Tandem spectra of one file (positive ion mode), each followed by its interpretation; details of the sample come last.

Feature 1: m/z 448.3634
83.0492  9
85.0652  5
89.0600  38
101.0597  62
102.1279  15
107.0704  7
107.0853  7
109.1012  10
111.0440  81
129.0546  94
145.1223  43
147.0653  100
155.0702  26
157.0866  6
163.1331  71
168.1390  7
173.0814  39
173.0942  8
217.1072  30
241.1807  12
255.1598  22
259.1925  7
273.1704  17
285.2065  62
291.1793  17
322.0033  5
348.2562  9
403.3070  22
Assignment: Tentatively 2-[2-(2-octanoyloxyethoxy)ethoxy]ethyl decanoate, CCCCCCCCCC(=O)OCCOCCOCCOC(=O)CCCCCCC or a related isomer (C24H46O6, [M+NH4]+). RT 11.2 min.
Assigned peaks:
- 83.0492 = C5H7O+
- 85.0652 = C5H9O+
- 101.0597 = C5H9O2+
- 107.0704 = C4H11O3+
- 107.0853 = C8H11+
- 109.1012 = C8H13+
- 111.0440 = C6H7O2+
- 129.0546 = C6H9O3+
- 145.1223 = C8H17O2+
- 147.0653 = C6H11O4+
- 155.0702 = C8H11O3+
- 157.0866 = C8H13O3+
- 163.1331 = C8H19O3+
- 168.1390 = C10H18NO+
- 173.0814 = C8H13O4+
- 217.1072 = C10H17O5+
- 241.1807 = C14H25O3+

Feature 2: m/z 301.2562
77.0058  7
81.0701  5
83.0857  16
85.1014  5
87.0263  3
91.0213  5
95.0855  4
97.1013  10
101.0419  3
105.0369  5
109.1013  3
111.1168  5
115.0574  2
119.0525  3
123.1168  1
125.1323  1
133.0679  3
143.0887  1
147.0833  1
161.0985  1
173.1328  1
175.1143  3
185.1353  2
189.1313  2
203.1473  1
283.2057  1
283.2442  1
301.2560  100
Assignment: Likely formula C18H36OS ([M+H]+, ion C18H37OS+). RT 11.2 min.
Assigned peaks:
- 77.0058 = C2H5OS+
- 81.0701 = C6H9+
- 83.0857 = C6H11+
- 85.1014 = C6H13+
- 87.0263 = C4H7S+
- 91.0213 = C3H7OS+
- 95.0855 = C7H11+
- 97.1013 = C7H13+
- 101.0419 = C5H9S+
- 105.0369 = C4H9OS+ (loss of C14H28)
- 109.1013 = C8H13+ (loss of C10H24OS)
- 111.1168 = C8H15+ (loss of C10H22OS)
- 115.0574 = C6H11S+ (loss of C12H26O)
- 119.0525 = C5H11OS+ (loss of C13H26)
- 123.1168 = C9H15+ (loss of C9H22OS)
- 125.1323 = C9H17+ (loss of C9H20OS)
- 133.0679 = C6H13OS+ (loss of C12H24)
- 143.0887 = C8H15S+ (loss of C10H22O)
- 147.0833 = C7H15OS+ (loss of C11H22)
- 175.1143 = C9H19OS+ (loss of C9H18)
- 185.1353 = C11H21S+ (loss of C7H16O)
- 189.1313 = C10H21OS+ (loss of C8H16)
- 203.1473 = C11H23OS+ (loss of C7H14)
- 301.2560 = C18H37OS+ precursor

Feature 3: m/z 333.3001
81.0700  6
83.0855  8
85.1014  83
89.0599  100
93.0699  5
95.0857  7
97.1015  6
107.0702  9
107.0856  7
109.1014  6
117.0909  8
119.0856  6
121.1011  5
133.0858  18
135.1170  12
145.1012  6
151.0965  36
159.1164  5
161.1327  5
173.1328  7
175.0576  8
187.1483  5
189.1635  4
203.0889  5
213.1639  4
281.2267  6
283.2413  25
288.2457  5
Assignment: Tentatively 2-[2-(2-tridecoxyethoxy)ethoxy]ethanol, CCCCCCCCCCCCCOCCOCCOCCO or a related isomer (C19H40O4, [M+H]+). Likely class: Organooxygen compounds. RT 11.2 min.
Assigned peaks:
- 81.0700 = C6H9+
- 83.0855 = C6H11+
- 85.1014 = C6H13+
- 93.0699 = C7H9+
- 95.0857 = C7H11+
- 97.1015 = C7H13+
- 107.0702 = C4H11O3+
- 107.0856 = C8H11+
- 109.1014 = C8H13+
- 117.0909 = C6H13O2+
- 119.0856 = C9H11+
- 121.1011 = C9H13+
- 135.1170 = C10H15+ (loss of C9H26O4)
- 151.0965 = C6H15O4+ (loss of C13H26)
- 161.1327 = C12H17+ (loss of C7H24O4)
Structure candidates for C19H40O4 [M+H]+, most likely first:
- 2-[2-(2-tridecoxyethoxy)ethoxy]ethanol, CCCCCCCCCCCCCOCCOCCOCCO 0.18
- something else 0.82

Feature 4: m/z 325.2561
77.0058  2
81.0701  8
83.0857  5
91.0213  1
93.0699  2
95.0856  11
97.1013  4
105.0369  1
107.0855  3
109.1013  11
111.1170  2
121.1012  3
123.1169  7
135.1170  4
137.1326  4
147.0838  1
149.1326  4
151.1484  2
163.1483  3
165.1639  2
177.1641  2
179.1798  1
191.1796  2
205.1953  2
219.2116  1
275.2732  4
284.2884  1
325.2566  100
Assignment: Best ion formula, uncertain: C20H37OS+. RT 11.3 min.
Assigned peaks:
- 77.0058 = C2H5OS+
- 81.0701 = C6H9+
- 83.0857 = C6H11+
- 91.0213 = C3H7OS+
- 93.0699 = C7H9+
- 95.0856 = C7H11+
- 97.1013 = C7H13+
- 105.0369 = C4H9OS+
- 107.0855 = C8H11+
- 109.1013 = C8H13+
- 111.1170 = C8H15+
- 121.1012 = C9H13+
- 123.1169 = C9H15+
- 135.1170 = C10H15+ (loss of C10H22OS)
- 137.1326 = C10H17+ (loss of C10H20OS)
- 147.0838 = C7H15OS+ (loss of C13H22)
- 149.1326 = C11H17+ (loss of C9H20OS)
- 151.1484 = C11H19+ (loss of C9H18OS)
- 163.1483 = C12H19+ (loss of C8H18OS)
- 165.1639 = C12H21+ (loss of C8H16OS)
- 177.1641 = C13H21+ (loss of C7H16OS)
- 179.1798 = C13H23+ (loss of C7H14OS)
- 191.1796 = C14H23+ (loss of C6H14OS)
- 205.1953 = C15H25+ (loss of C5H12OS)
- 219.2116 = C16H27+ (loss of C4H10OS)
- 275.2732 = C20H35+ (loss of H2OS)
- 325.2566 = C20H37OS+ precursor

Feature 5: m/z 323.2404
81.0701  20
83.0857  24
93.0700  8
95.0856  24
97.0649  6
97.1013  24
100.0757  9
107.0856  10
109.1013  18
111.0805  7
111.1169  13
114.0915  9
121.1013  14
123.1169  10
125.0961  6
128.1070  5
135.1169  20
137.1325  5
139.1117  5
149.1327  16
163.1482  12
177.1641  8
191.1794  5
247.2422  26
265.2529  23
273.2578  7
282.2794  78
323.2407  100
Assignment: Fragments with one fitting formula: 163.1482 C12H19+, 149.1327 C11H17+, 139.1117 C9H15O+, 137.1325 C10H17+, 135.1169 C10H15+, 128.1070 C7H14NO+, 125.0961 C8H13O+, 123.1169 C9H15+, 121.1013 C9H13+, 114.0915 C6H12NO+, 111.1169 C8H15+, 111.0805 C7H11O+, 109.1013 C8H13+, 107.0856 C8H11+, 100.0757 C5H10NO+, 97.1013 C7H13+, 97.0649 C6H9O+, 95.0856 C7H11+, 93.0700 C7H9+, 83.0857 C6H11+, 81.0701 C6H9+. No formula scored well. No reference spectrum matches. RT 11.3 min.

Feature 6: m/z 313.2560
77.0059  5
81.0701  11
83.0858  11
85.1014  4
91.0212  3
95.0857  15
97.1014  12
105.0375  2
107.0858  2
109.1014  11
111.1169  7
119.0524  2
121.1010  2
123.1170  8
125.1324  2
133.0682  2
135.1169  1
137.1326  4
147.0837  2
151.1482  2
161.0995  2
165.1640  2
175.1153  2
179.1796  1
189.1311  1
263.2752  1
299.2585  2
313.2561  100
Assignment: Best ion formula, uncertain: C19H37OS+. RT 11.3 min.
Assigned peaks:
- 77.0059 = C2H5OS+
- 81.0701 = C6H9+
- 83.0858 = C6H11+
- 85.1014 = C6H13+
- 91.0212 = C3H7OS+
- 95.0857 = C7H11+
- 97.1014 = C7H13+
- 105.0375 = C4H9OS+
- 107.0858 = C8H11+
- 109.1014 = C8H13+
- 111.1169 = C8H15+
- 119.0524 = C5H11OS+ (loss of C14H26)
- 121.1010 = C9H13+ (loss of C10H24OS)
- 123.1170 = C9H15+ (loss of C10H22OS)
- 125.1324 = C9H17+ (loss of C10H20OS)
- 133.0682 = C6H13OS+ (loss of C13H24)
- 135.1169 = C10H15+ (loss of C9H22OS)
- 137.1326 = C10H17+ (loss of C9H20OS)
- 147.0837 = C7H15OS+ (loss of C12H22)
- 151.1482 = C11H19+ (loss of C8H18OS)
- 161.0995 = C8H17OS+ (loss of C11H20)
- 165.1640 = C12H21+ (loss of C7H16OS)
- 175.1153 = C9H19OS+ (loss of C10H18)
- 179.1796 = C13H23+ (loss of C6H14OS)
- 189.1311 = C10H21OS+ (loss of C9H16)
- 313.2561 = C19H37OS+ precursor

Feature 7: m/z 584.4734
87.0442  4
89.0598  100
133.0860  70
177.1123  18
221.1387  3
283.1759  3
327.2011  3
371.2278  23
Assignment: Tentatively CCCCCCCCCCCCCCOCCOCCOCCOCCOCCOCCOCCOCCO or a related isomer (C30H62O9, [M+NH4]+). Likely class: Organooxygen compounds. RT 11.3 min.
Assigned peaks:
- 87.0442 = C4H7O2+
- 89.0598 = C4H9O2+
- 133.0860 = C6H13O3+
- 177.1123 = C8H17O4+
- 371.2278 = C16H35O9+
Structure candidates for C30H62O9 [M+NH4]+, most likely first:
- CCCCCCCCCCCCCCOCCOCCOCCOCCOCCOCCOCCOCCO 0.60
- something else 0.40

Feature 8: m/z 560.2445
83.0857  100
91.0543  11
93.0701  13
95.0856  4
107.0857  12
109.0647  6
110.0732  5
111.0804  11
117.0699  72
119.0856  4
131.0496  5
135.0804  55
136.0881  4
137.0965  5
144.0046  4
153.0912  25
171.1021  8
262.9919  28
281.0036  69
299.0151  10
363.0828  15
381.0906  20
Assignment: Fragments with one fitting formula: 171.1021 C9H15O3+, 153.0912 C9H13O2+, 135.0804 C9H11O+, 117.0699 C9H9+, 111.0804 C7H11O+, 109.0647 C7H9O+, 107.0857 C8H11+, 93.0701 C7H9+, 91.0543 C7H7+, 83.0857 C6H11+. Tentative formulas, best first: C24H38N3O12+ 0.11. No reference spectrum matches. RT 11.3 min.

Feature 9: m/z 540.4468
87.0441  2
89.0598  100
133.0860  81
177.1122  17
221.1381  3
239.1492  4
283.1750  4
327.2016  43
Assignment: Tentatively CCCCCCCCCCCCCCOCCOCCOCCOCCOCCOCCOCCO or a related isomer (C28H58O8, [M+NH4]+). Likely class: Organooxygen compounds. RT 11.3 min.
Assigned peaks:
- 283.1750 = C12H27O7+
- 327.2016 = C14H31O8+
Structure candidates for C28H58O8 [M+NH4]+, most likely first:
- CCCCCCCCCCCCCCOCCOCCOCCOCCOCCOCCOCCO 0.61
- something else 0.39

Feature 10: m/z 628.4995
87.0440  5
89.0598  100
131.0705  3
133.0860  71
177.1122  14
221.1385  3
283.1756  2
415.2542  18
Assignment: Tentatively CCCCCCCCCCCCCCOCCOCCOCCOCCOCCOCCOCCOCCOCCO or a related isomer (C32H66O10, [M+NH4]+). Likely class: Organooxygen compounds. RT 11.3 min.
Assigned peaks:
- 87.0440 = C4H7O2+
- 89.0598 = C4H9O2+
- 133.0860 = C6H13O3+
- 177.1122 = C8H17O4+
- 415.2542 = C18H39O10+
Structure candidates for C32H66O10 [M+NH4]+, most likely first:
- CCCCCCCCCCCCCCOCCOCCOCCOCCOCCOCCOCCOCCOCCO 0.66
- something else 0.34

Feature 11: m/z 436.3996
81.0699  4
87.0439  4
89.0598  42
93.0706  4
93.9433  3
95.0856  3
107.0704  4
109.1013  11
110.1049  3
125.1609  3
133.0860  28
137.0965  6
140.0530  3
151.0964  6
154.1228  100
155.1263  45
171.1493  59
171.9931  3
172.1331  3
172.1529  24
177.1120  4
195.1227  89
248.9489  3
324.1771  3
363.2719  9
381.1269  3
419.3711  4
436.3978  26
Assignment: Best ion formula, uncertain: C24H54NO5+. RT 11.4 min.
Assigned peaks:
- 81.0699 = C6H9+
- 109.1013 = C8H13+
- 137.0965 = C9H13O+
- 151.0964 = C6H15O4+
- 154.1228 = C9H16NO+
- 195.1227 = C8H19O5+
- 436.3978 = C24H54NO5+ precursor

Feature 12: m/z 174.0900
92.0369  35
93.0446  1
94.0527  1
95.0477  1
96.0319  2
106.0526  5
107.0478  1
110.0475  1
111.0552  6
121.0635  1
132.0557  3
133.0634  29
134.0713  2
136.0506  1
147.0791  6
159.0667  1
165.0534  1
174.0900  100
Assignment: Mass differences fit HCN to 147.0791. Fragments with one fitting formula: 134.0713 C7H8N3+, 132.0557 C7H6N3+. No formula scored well. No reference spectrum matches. RT 11.4 min.

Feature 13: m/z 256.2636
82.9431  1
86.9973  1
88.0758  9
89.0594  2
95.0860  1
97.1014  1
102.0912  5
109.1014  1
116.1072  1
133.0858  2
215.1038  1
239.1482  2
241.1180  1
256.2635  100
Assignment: Tentatively Palmitamide, CCCCCCCCCCCCCCCC(N)=O or a related isomer (C16H33NO, [M+H]+). Likely class: Fatty Acyls. RT 11.4 min.
Assigned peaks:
- 88.0758 = C4H10NO+ (loss of C12H24)
- 95.0860 = C7H11+ (loss of C9H23NO)
- 97.1014 = C7H13+ (loss of C9H21NO)
- 102.0912 = C5H12NO+ (loss of C11H22)
- 109.1014 = C8H13+ (loss of C8H21NO)
- 116.1072 = C6H14NO+ (loss of C10H20)
- 256.2635 = C16H34NO+ precursor
Structure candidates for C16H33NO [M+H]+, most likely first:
- Palmitamide, CCCCCCCCCCCCCCCC(N)=O 0.68
- something else 0.32

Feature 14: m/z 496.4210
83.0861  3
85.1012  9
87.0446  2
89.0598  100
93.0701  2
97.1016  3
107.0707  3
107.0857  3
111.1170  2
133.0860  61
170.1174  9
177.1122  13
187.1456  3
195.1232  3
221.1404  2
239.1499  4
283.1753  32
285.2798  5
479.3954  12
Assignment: Likely formula C26H54O7 ([M+NH4]+, ion C26H58NO7+). RT 11.4 min.
Assigned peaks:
- 85.1012 = C6H13+
- 170.1174 = C9H16NO2+
- 239.1499 = C10H23O6+
- 283.1753 = C12H27O7+
- 479.3954 = C26H55O7+ (loss of NH3)
Structure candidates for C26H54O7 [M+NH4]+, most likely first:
- 3,6,9,12,15,18-Hexaoxadotriacontan-1-ol, CCCCCCCCCCCCCCOCCOCCOCCOCCOCCOCCO 0.30
- CCCCCCCCCCCCC(C)OCCOCCOCCOCCOCCOCCO (in silico) 0.07
- something else 0.63

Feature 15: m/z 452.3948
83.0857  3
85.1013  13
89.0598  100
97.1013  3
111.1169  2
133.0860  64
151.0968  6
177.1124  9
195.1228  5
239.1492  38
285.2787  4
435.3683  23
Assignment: [M+NH4]+ of C24H50O6; probably CCCCCCCCCCCCCCOCCOCCOCCOCCOCCO or a near isomer. Likely class: Organooxygen compounds. RT 11.4 min.
Assigned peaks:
- 85.1013 = C6H13+
- 151.0968 = C6H15O4+
- 195.1228 = C8H19O5+
- 239.1492 = C10H23O6+
- 435.3683 = C24H51O6+ (loss of NH3)
Structure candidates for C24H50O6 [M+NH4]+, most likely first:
- CCCCCCCCCCCCCCOCCOCCOCCOCCOCCO 0.74
- something else 0.26

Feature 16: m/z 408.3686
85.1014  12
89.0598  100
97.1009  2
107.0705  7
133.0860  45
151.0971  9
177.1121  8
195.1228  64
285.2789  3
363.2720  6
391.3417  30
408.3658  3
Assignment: Tentatively 2-[2-[2-(2-tetradecoxyethoxy)ethoxy]ethoxy]ethanol, CCCCCCCCCCCCCCOCCOCCOCCOCCO or a related isomer (C22H46O5, [M+NH4]+). Likely class: Organooxygen compounds. RT 11.5 min.
Assigned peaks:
- 85.1014 = C6H13+
- 107.0705 = C4H11O3+
- 151.0971 = C6H15O4+
- 195.1228 = C8H19O5+
- 391.3417 = C22H47O5+ (loss of NH3)
- 408.3658 = C22H50NO5+ precursor
Structure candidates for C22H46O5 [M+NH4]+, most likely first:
- 2-[2-[2-(2-tetradecoxyethoxy)ethoxy]ethoxy]ethanol, CCCCCCCCCCCCCCOCCOCCOCCOCCO 0.68
- something else 0.32

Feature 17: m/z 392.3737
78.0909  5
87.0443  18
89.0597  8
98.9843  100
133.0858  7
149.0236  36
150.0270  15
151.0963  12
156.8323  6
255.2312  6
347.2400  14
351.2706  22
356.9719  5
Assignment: The ion is C22H50NO4+. A better scan would help confirm this. Some main peaks are unassigned, so the spectrum may be mixed. RT 11.5 min.

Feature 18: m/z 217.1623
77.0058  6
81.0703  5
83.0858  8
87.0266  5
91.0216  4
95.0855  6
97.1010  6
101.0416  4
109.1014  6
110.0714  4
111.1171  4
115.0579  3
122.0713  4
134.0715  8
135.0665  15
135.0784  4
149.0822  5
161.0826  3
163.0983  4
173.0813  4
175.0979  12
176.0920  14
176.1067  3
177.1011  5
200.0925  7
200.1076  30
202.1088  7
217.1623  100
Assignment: The ion is C12H25OS+. A better scan would help confirm this. RT 11.6 min.

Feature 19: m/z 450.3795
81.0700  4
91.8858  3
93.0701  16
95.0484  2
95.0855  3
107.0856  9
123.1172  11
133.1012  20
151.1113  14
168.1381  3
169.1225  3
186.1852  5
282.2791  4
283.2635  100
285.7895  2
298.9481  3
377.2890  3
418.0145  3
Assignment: Likely formula C24H48O6 ([M+NH4]+, ion C24H52NO6+). Some main peaks are unassigned, so the spectrum may be mixed. RT 11.6 min.

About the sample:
Source given for the study: environmental samples
Instrument: Q Exactive
Study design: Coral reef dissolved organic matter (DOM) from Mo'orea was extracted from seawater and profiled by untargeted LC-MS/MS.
Method: Q Exactive LC-MS/MS, PPL extract
Material: seawater DOM (PPL extract)
Setting: coral reef, Mo'orea
Data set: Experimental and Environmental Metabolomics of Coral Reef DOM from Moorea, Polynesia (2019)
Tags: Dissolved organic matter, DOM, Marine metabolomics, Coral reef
